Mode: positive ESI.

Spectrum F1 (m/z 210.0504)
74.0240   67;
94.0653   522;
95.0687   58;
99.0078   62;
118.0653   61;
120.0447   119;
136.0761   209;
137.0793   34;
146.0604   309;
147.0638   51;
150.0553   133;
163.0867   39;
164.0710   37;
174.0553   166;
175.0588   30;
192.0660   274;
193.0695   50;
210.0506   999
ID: Low-mass fragments fit 99.0078 C4H3O3+, 74.0240 C2H4NO2+. Retention 0.5 min.

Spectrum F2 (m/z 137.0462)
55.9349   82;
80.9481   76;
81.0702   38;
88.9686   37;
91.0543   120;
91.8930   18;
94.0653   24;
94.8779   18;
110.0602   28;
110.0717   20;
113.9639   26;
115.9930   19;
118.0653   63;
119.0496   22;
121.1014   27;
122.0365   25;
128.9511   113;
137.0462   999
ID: Ion formula C5H5N4O+; adduct and structure open. A better scan would help confirm this. Retention 0.5 min.

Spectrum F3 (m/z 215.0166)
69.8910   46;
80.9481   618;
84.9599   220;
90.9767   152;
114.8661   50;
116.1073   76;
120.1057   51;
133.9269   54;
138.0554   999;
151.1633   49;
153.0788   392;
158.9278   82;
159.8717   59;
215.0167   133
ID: Likely inorganic or metal-containing ion. A better scan would help confirm this. Retention 0.5 min.

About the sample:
Organism: Homo sapiens
MS platform: Q Exactive
Run details: material: serum
Data set: U19 T1000 Serum Untargeted Metabolomics
